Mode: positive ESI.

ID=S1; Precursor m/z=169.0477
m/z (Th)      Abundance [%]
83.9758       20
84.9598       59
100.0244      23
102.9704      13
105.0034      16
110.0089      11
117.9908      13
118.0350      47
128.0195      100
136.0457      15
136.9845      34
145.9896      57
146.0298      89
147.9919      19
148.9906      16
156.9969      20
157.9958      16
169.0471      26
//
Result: Not annotated.

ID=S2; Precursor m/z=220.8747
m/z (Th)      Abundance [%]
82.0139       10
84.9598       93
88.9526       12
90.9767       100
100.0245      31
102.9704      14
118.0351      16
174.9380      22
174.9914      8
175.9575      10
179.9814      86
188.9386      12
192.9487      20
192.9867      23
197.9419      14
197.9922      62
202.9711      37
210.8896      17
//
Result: Reads as inorganic or metal-containing ion.

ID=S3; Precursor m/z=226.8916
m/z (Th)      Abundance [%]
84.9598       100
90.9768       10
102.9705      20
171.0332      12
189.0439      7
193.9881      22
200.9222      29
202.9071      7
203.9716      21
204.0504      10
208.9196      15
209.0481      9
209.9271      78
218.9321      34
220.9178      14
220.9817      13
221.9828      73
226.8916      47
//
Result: Reads as inorganic or metal-containing ion.

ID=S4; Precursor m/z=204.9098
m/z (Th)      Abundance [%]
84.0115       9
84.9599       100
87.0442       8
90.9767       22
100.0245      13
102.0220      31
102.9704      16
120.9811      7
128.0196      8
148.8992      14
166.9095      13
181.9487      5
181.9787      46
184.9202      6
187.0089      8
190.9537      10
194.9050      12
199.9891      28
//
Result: Reads as inorganic or metal-containing ion.

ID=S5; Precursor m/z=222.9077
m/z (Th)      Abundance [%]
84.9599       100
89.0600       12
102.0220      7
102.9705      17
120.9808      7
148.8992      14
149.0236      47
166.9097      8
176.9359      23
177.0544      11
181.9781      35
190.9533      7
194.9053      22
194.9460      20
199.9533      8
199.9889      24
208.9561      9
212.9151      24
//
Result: Reads as inorganic or metal-containing ion.

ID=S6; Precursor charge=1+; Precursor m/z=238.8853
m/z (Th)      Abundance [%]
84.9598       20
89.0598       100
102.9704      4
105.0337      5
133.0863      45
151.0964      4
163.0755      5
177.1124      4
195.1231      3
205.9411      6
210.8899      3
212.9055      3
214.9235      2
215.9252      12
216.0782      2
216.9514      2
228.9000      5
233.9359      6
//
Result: No annotation.

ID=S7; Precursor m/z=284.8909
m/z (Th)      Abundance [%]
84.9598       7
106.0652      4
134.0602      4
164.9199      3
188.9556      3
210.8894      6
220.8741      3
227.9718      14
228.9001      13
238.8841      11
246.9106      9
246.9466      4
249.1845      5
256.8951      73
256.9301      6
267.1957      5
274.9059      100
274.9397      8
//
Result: Reads as inorganic or metal-containing ion.

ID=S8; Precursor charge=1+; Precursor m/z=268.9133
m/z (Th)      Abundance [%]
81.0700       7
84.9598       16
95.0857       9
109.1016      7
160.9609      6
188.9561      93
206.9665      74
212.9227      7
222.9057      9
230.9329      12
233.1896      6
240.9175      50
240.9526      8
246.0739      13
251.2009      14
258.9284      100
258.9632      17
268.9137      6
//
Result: Mass differences fit SO3 to 188.9561.

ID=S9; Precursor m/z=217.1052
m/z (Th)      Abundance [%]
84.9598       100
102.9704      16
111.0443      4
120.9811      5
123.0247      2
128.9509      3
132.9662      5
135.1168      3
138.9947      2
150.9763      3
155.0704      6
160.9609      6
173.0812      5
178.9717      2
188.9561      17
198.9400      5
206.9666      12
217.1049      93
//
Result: Small ions: 173.0812 C8H13O4+, 155.0704 C8H11O3+.

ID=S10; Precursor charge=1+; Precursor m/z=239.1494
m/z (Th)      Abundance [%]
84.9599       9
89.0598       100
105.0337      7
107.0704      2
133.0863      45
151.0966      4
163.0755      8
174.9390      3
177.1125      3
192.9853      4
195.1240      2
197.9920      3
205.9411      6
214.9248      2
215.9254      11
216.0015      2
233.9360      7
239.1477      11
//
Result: [M+H]+ of C10H22O6, probably pentaethylene glycol, OCCOCCOCCOCCOCCO. Class: Organooxygen compounds.
Chance of each structure for C10H22O6 [M+H]+: pentaethylene glycol, OCCOCCOCCOCCOCCO 0.82; none of these 0.18

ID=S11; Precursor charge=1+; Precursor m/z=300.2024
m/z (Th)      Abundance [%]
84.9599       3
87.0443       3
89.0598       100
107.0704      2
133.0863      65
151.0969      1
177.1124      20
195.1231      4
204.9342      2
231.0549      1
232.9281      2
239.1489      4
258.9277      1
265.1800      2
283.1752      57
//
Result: Fragment formulas: 133.0863 C6H13O3+, 89.0598 C4H9O2+. [M+NH4]+ of C12H26O7, probably Hexaethylene glycol, OCCOCCOCCOCCOCCOCCO.
Chance of each structure for C12H26O7 [M+NH4]+: Hexaethylene glycol, OCCOCCOCCOCCOCCOCCO 0.76; none of these 0.24

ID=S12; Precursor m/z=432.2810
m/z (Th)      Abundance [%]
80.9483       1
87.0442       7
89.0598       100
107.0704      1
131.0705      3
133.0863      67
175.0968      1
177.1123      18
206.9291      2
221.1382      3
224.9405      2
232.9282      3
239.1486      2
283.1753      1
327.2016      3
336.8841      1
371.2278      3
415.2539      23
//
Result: Peaks explained: 415.2539 C18H39O10+, 177.1123 C8H17O4+, 133.0863 C6H13O3+, 89.0598 C4H9O2+. [M+NH4]+ of C18H38O10, probably Nonaethylene glycol, OCCOCCOCCOCCOCCOCCOCCOCCOCCO. Class: Organooxygen compounds.
Chance of each structure for C18H38O10 [M+NH4]+: Nonaethylene glycol, OCCOCCOCCOCCOCCOCCOCCOCCOCCO 0.88; none of these 0.12

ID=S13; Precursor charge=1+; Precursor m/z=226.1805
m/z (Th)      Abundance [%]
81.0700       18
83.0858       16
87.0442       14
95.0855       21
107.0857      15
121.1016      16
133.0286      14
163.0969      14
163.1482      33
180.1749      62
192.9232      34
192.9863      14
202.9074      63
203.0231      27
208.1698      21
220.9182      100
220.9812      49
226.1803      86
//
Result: Fragments: 208.1698 C13H22NO+, 180.1749 C12H22N+, 163.1482 C12H19+, 121.1016 C9H13+, 95.0855 C7H11+, 81.0700 C6H9+. Ion formula probably C13H24NO2+. Some main peaks are unassigned, so the spectrum may be mixed.

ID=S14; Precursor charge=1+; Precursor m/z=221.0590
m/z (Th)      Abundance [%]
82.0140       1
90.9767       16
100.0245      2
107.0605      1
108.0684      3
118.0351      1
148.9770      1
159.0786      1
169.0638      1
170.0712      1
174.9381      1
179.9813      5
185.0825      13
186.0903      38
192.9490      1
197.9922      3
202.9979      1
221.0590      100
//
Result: C10H10ClN4+; most likely C10H9ClN4 as [M+H]+. No structure assigned.
Chance of each structure for C10H9ClN4 [M+H]+: 4-N-(6-chloropyridazin-3-yl)benzene-1,4-diamine, Nc1ccc(Nc2ccc(Cl)nn2)cc1 0.07; Nc1ccc(Nc2nccc(Cl)n2)cc1 (in silico) 0.06; 4-N-(5-chloropyrimidin-2-yl)benzene-1,4-diamine, Nc1ccc(Nc2ncc(Cl)cn2)cc1 0.06; none of these 0.81

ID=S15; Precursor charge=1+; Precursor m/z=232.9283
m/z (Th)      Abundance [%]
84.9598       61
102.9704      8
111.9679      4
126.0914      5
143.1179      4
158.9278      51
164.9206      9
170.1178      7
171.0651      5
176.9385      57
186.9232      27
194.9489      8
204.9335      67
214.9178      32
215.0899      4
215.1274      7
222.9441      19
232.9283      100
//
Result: Reads as inorganic or metal-containing ion.

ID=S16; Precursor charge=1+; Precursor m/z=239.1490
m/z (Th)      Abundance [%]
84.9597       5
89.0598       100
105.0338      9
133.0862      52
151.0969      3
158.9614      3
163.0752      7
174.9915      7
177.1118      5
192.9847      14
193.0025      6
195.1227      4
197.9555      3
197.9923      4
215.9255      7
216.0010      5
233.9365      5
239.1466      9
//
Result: Main product ions: 133.0862 C6H13O3+, 105.0338 C7H5O+, 89.0598 C4H9O2+. Tentatively pentaethylene glycol, OCCOCCOCCOCCOCCO (C10H22O6, [M+H]+). Class: Organooxygen compounds.
Chance of each structure for C10H22O6 [M+H]+: pentaethylene glycol, OCCOCCOCCOCCOCCO 0.51; none of these 0.49

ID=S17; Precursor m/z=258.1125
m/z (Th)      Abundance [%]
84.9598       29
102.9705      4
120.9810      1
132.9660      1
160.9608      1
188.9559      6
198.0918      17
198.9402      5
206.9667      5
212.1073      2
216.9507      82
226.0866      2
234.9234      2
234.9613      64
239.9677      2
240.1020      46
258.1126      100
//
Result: Ion formula probably C15H16NO3+. Some main peaks are unassigned, so the spectrum may be mixed.

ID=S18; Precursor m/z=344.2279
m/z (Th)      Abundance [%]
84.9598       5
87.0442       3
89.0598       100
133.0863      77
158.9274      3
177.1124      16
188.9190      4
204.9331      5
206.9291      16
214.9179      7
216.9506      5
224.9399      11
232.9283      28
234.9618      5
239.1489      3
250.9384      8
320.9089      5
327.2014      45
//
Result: Assigned ions: 133.0863 C6H13O3+, 89.0598 C4H9O2+. Tentatively heptaethylene glycol, OCCOCCOCCOCCOCCOCCOCCO (C14H30O8, [M+NH4]+). Class: Organooxygen compounds.
Chance of each structure for C14H30O8 [M+NH4]+: heptaethylene glycol, OCCOCCOCCOCCOCCOCCOCCO 0.61; none of these 0.39

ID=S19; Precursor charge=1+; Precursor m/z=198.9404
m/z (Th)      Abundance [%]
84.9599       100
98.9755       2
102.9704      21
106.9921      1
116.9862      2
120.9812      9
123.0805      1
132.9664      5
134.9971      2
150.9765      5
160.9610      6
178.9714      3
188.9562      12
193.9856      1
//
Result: Reads as inorganic or metal-containing ion.

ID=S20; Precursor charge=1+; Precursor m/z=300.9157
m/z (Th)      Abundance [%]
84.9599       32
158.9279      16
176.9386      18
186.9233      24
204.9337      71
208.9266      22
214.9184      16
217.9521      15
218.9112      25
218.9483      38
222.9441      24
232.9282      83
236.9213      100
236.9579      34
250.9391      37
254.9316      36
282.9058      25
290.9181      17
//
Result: Reads as inorganic or metal-containing ion.

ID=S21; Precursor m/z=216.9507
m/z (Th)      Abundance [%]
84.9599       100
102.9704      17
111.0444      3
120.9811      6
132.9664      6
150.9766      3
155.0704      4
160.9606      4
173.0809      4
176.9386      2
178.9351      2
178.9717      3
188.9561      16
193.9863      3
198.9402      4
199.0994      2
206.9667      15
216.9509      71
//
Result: Reads as inorganic or metal-containing ion.

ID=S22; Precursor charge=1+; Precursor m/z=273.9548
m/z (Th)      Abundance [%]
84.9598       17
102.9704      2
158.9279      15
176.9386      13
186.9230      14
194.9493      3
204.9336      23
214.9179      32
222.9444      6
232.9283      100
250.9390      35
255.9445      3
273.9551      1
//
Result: Reads as inorganic or metal-containing ion.

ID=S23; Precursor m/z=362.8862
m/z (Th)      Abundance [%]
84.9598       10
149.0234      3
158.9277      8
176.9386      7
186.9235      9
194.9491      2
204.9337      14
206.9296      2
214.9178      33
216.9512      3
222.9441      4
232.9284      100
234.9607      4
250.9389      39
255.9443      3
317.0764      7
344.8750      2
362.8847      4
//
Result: Reads as inorganic or metal-containing ion.

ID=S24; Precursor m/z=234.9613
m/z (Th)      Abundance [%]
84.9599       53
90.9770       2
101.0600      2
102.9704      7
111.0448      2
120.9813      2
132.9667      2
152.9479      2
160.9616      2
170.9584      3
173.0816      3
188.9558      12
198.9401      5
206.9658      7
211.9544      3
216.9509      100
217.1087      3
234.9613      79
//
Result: Reads as inorganic or metal-containing ion.

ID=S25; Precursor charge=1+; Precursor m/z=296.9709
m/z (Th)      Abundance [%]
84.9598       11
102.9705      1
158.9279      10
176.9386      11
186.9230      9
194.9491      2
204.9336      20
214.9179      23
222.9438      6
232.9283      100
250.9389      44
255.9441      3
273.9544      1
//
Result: Reads as inorganic or metal-containing ion.

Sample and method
Mass spectrometer: Q Exactive
Preparation in this study: Sponge extracts analyzed on a Q Exactive in positive ESI mode, with or without post-column metal infusion.
Run type: pooled QC
Method: positive mode, V/Ca/Mg infusion
Dataset: 06102022 QE pos-mode
Keywords: sponge, metal, halogen
